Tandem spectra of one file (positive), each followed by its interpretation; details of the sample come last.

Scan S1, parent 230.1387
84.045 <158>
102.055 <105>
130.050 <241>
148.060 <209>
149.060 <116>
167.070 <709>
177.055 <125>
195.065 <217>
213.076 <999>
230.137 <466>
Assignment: Ion formula C11H20NO4+; adduct and structure open. Likely class: Carboxylic acids and derivatives. Observed at 2.0 min.
Annotated peaks: m/z 230.137 precursor | m/z 167.070 C9H11O3+ loss of C2H9NO | m/z 149.060 C9H9O2+ loss of C2H11NO2 | m/z 148.060 C5H10NO4+ loss of C6H10 | m/z 130.050 C5H8NO3+ | m/z 102.055 C4H8NO2+ | m/z 84.045 C4H6NO+

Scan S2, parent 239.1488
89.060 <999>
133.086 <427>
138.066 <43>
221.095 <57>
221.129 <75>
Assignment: [M+H]+ of C10H22O6, probably pentaethylene glycol, OCCOCCOCCOCCOCCO. Likely class: Organooxygen compounds. Observed at 2.1 min.
Ranked candidates for C10H22O6 [M+H]+: pentaethylene glycol, OCCOCCOCCOCCOCCO, p=0.81 | not listed, p=0.19
Annotated peaks: m/z 133.086 C6H13O3+ | m/z 89.060 C4H9O2+

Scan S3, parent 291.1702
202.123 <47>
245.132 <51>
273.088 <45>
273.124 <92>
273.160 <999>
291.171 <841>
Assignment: [M+H]+ of C16H22N2O3; a weak lead is Procaterol, CCC(NC(C)C)C(O)c1ccc(O)c2nc(O)ccc12 or something close to it. Observed at 2.1 min.
Ranked candidates for C16H22N2O3 [M+H]+: Procaterol, CCC(NC(C)C)C(O)c1ccc(O)c2nc(O)ccc12, p=0.37 | CC1CC23NC4CCN2C(=O)CCC32C(CC(=O)C42)C1O (in silico), p=0.03 | not listed, p=0.60
Annotated peaks: m/z 291.171 precursor | m/z 273.160 C16H21N2O2+ loss of H2O | m/z 202.123 C13H16NO+ loss of C3H7NO2

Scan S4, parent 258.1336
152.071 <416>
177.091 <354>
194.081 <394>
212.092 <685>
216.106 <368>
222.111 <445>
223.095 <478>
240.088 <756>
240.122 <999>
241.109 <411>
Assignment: Ion formula probably C12H20NO5+. Observed at 2.1 min.
Annotated peaks: m/z 212.092 C10H14NO4+ loss of C2H6O | m/z 194.081 C10H12NO3+ loss of C2H8O2 | m/z 177.091 C11H13O2+ loss of CH7NO3 | m/z 152.071 C8H10NO2+

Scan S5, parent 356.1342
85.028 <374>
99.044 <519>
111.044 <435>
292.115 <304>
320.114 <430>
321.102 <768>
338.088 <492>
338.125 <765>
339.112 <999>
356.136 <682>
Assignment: Ion formula probably C16H22NO8+. Observed at 2.2 min.

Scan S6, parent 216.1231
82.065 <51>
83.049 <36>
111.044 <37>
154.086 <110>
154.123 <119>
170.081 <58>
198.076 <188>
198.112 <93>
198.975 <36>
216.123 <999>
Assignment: Ion C10H18NO4+, likely [M+H]+ of C10H17NO4; structure open. Observed at 2.3 min.
Annotated peaks: m/z 216.123 precursor | m/z 198.112 C10H16NO3+ loss of H2O | m/z 170.081 C8H12NO3+ loss of C2H6O | m/z 154.123 C9H16NO+ loss of CH2O3 | m/z 154.086 C8H12NO2+ loss of C2H6O2 | m/z 111.044 C6H7O2+ | m/z 83.049 C5H7O+ | m/z 82.065 C5H8N+

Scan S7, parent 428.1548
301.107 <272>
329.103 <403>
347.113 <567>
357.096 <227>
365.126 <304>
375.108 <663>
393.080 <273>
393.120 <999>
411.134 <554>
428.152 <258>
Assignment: Ion formula C19H26NO10+; adduct and structure open. Observed at 2.4 min.
Annotated peaks: m/z 428.152 precursor | m/z 375.108 C19H19O8+ loss of 2 H2O + NH3 | m/z 347.113 C18H19O7+ loss of CH7NO3 | m/z 329.103 C18H17O6+ loss of CH9NO4 | m/z 301.107 C17H17O5+

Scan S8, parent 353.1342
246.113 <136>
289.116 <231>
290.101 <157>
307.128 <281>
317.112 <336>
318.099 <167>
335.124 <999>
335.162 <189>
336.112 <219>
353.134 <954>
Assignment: Ion formula probably C16H21N2O7+. Observed at 2.4 min.
Annotated peaks: m/z 353.134 precursor | m/z 335.124 C16H19N2O6+ loss of H2O | m/z 289.116 C12H19NO7+• | m/z 246.113 C14H16NO3+

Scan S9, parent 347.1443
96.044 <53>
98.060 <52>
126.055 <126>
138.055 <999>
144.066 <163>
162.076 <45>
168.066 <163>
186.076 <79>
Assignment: Tentatively (NAM)-A, CC(=O)NC1C(O)OC(CO)C(O)C1OC(C)C(=O)NC(C)C(=O)O (C14H24N2O9, [M+H-H2O]+). Likely class: Organooxygen compounds. Observed at 2.5 min.
Ranked candidates for C14H24N2O9 [M+H-H2O]+: (NAM)-A, CC(=O)NC1C(O)OC(CO)C(O)C1OC(C)C(=O)NC(C)C(=O)O, p=0.51 | not listed, p=0.49
Annotated peaks: m/z 186.076 C8H12NO4+ | m/z 168.066 C8H10NO3+ | m/z 162.076 C6H12NO4+ | m/z 144.066 C6H10NO3+ | m/z 138.055 C7H8NO2+ | m/z 126.055 C6H8NO2+ | m/z 98.060 C5H8NO+ | m/z 96.044 C5H6NO+

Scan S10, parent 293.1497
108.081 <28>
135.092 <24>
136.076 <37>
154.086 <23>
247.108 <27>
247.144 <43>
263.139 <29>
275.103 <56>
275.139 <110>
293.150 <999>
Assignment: Ion C15H21N2O4+, likely [M+H]+ of C15H20N2O4; structure open. A better scan would help confirm this. Observed at 2.5 min.
Annotated peaks: m/z 293.150 precursor | m/z 275.139 C15H19N2O3+ loss of H2O | m/z 263.139 C14H19N2O3+ loss of CH2O | m/z 247.144 C14H19N2O2+ loss of CH2O2 | m/z 247.108 C13H15N2O3+ loss of C2H6O | m/z 154.086 C8H12NO2+ | m/z 136.076 C8H10NO+ | m/z 135.092 C8H11N2+ | m/z 108.081 C7H10N+

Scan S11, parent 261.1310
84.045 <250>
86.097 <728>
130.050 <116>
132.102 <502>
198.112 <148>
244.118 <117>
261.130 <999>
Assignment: Low-mass fragments fit 132.102 C6H14NO2+, 86.097 C5H12N+, 84.045 C4H6NO+. Observed at 2.5 min.

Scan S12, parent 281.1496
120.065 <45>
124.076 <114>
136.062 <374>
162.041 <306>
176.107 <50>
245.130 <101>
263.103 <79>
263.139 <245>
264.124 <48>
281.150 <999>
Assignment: Ion formula probably C14H21N2O4+. Observed at 2.5 min.

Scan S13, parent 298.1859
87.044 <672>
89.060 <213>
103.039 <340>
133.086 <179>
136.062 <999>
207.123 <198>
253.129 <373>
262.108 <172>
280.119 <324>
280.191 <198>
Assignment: Ion formula probably C12H28NO7+. Observed at 2.6 min.
Annotated peaks: m/z 253.129 C10H21O7+ loss of C2H7N | m/z 207.123 C9H19O5+ loss of C3H9NO2 | m/z 133.086 C6H13O3+ | m/z 103.039 C4H7O3+ | m/z 89.060 C4H9O2+ | m/z 87.044 C4H7O2+

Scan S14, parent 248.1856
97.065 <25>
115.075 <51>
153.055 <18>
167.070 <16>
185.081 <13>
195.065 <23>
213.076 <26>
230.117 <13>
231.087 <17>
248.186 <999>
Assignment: Ion formula C12H26NO4+; adduct and structure open. A better scan would help confirm this. Observed at 2.6 min.

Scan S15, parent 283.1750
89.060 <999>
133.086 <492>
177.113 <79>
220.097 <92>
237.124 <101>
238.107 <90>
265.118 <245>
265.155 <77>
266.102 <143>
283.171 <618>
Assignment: Low-mass fragments fit 133.086 C6H13O3+, 89.060 C4H9O2+. Tentative formulas, best first: C12H27O7+ (36% of fragment height). Observed at 2.6 min.

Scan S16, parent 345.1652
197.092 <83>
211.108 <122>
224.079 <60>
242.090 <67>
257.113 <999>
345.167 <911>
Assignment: Ion formula probably C15H25N2O7+. Observed at 2.7 min.
Annotated peaks: m/z 345.167 precursor | m/z 257.113 C11H17N2O5+ loss of C4H8O2 | m/z 211.108 C10H15N2O3+ | m/z 197.092 C9H13N2O3+

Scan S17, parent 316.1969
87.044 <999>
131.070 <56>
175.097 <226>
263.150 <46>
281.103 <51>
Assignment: Ion formula probably C12H30NO8+. Observed at 2.7 min.
Annotated peaks: m/z 263.150 C12H23O6+ loss of 2 H2O + NH3 | m/z 131.070 C6H11O3+ | m/z 87.044 C4H7O2+

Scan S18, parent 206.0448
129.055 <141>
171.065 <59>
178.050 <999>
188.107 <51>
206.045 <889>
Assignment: Tentatively xanthurenic acid, O=C(O)c1cc(O)c2cccc(O)c2n1 (C10H7NO4, [M+H]+). Likely class: Quinolines and derivatives. Observed at 2.7 min.
Ranked candidates for C10H7NO4 [M+H]+: xanthurenic acid, O=C(O)c1cc(O)c2cccc(O)c2n1, p=0.57 | 6-hydroxykynurenic acid, O=C(O)c1cc(=O)c2cc(O)ccc2[nH]1, p=0.05 | not listed, p=0.38
Annotated peaks: m/z 206.045 precursor | m/z 178.050 C9H8NO3+ loss of CO

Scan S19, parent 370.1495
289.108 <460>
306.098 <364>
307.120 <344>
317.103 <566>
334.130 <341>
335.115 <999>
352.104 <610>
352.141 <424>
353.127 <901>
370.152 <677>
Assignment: No annotation. Observed at 2.8 min.

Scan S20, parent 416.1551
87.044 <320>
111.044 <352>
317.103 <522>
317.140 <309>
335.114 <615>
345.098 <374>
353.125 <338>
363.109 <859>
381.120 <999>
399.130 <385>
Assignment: Ion C18H26NO10+, likely [M+NH4]+ of C18H22O10; structure open. Observed at 2.8 min.

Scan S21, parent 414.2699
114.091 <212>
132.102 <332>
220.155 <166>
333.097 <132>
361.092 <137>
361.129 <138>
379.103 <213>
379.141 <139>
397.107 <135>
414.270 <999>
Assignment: Ion formula C18H40NO9+; adduct and structure open. A better scan would help confirm this. Observed at 2.8 min.

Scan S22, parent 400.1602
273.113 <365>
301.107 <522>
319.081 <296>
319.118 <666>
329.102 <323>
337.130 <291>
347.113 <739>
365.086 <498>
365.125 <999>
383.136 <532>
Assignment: Ion C18H26NO9+, likely [M+NH4]+ of C18H22O9; structure open. Observed at 2.9 min.
Annotated peaks: m/z 347.113 C18H19O7+ loss of 2 H2O + NH3 | m/z 329.102 C18H17O6+ loss of H9NO3 | m/z 319.118 C17H19O6+ loss of CH7NO3 | m/z 319.081 C16H15O7+ loss of C2H11NO2 | m/z 301.107 C17H17O5+ loss of CH9NO4 | m/z 273.113 C16H17O4+

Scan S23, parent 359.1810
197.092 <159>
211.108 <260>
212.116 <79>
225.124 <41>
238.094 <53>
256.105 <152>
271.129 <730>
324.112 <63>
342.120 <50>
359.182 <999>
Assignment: Ion C16H27N2O7+, likely [M+H]+ of C16H26N2O7; structure open. A better scan would help confirm this. Observed at 2.9 min.
Annotated peaks: m/z 359.182 precursor | m/z 271.129 C12H19N2O5+ loss of C4H8O2 | m/z 256.105 C11H16N2O5+• | m/z 225.124 C11H17N2O3+ | m/z 212.116 C10H16N2O3+• | m/z 211.108 C10H15N2O3+ | m/z 197.092 C9H13N2O3+

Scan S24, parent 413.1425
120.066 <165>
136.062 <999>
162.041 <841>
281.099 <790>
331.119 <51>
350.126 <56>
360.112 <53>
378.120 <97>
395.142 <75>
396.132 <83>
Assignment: [M+H]+ of C15H20N6O8, probably N6-Threonylcarbamoyladenosine, CC(O)C(NC(=O)Nc1ncnc2c1ncn2C1OC(CO)C(O)C1O)C(=O)O. Likely class: Purine nucleosides. Observed at 3.0 min.
Ranked candidates for C15H20N6O8 [M+H]+: N6-Threonylcarbamoyladenosine, CC(O)C(NC(=O)Nc1ncnc2c1ncn2C1OC(CO)C(O)C1O)C(=O)O, p=0.73 | not listed, p=0.27
Annotated peaks: m/z 281.099 C10H13N6O4+ | m/z 162.041 C6H4N5O+ | m/z 136.062 C5H6N5+ protonated adenine | m/z 120.066 C4H10NO3+

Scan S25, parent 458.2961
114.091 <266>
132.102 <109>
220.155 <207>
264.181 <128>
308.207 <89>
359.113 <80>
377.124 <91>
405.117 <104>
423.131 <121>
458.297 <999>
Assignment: Low-mass fragments fit 132.102 C6H14NO2+, 114.091 C6H12NO+. Tentative formulas, best first: C20H44NO10+ (44% of fragment height). Observed at 3.1 min.

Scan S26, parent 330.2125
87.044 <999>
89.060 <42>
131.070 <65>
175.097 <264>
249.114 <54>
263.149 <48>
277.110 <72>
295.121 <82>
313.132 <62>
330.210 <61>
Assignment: Ion C13H32NO8+, likely [M+NH4]+ of C13H28O8; structure open. A better scan would help confirm this. Observed at 3.2 min.
Annotated peaks: m/z 330.210 precursor | m/z 263.149 C12H23O6+ loss of CH9NO2 | m/z 175.097 C8H15O4+ | m/z 131.070 C6H11O3+ | m/z 89.060 C4H9O2+ | m/z 87.044 C4H7O2+

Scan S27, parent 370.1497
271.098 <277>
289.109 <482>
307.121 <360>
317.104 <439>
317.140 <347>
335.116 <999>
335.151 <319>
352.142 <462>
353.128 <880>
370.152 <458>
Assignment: Ion formula probably C17H24NO8+. Another ion of the same compound would help confirm this. Observed at 3.2 min.

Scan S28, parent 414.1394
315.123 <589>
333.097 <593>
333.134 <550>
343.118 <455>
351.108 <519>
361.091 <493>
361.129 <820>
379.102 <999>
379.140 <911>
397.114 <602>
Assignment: Ion C18H24NO10+, likely [M+NH4]+ of C18H20O10; structure open. Observed at 3.2 min.
Annotated peaks: m/z 379.102 C18H19O9+ loss of H2O + NH3 | m/z 361.091 C18H17O8+ loss of 2 H2O + NH3 | m/z 351.108 C17H19O8+ loss of CH5NO2 | m/z 333.097 C17H17O7+ loss of CH7NO3

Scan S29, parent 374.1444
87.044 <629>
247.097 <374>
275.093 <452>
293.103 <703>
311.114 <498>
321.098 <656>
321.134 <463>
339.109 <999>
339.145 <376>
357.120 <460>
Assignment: Ion C16H24NO9+, likely [M+NH4]+ of C16H20O9; structure open. Observed at 3.3 min.
Annotated peaks: m/z 321.098 C16H17O7+ loss of 2 H2O + NH3 | m/z 293.103 C15H17O6+ loss of CH7NO3 | m/z 275.093 C15H15O5+ loss of CH9NO4 | m/z 247.097 C14H15O4+ | m/z 87.044 C4H7O2+

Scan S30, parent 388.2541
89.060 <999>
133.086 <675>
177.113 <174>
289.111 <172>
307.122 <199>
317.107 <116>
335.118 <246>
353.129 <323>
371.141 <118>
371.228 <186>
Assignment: Tentatively Octaethylene glycol, OCCOCCOCCOCCOCCOCCOCCOCCO (C16H34O9, [M+NH4]+). Observed at 3.3 min.
Ranked candidates for C16H34O9 [M+NH4]+: Octaethylene glycol, OCCOCCOCCOCCOCCOCCOCCOCCO, p=0.60 | not listed, p=0.40
Annotated peaks: m/z 371.228 C16H35O9+ loss of NH3 | m/z 133.086 C6H13O3+ | m/z 89.060 C4H9O2+

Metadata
Source given for the study: environmental samples
Instrument: Q Exactive
Study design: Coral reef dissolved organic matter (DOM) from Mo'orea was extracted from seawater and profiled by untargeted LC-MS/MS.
Setting: coral reef, Mo'orea
Method: Q Exactive LC-MS/MS, PPL extract
Material: seawater DOM (PPL extract)
Project: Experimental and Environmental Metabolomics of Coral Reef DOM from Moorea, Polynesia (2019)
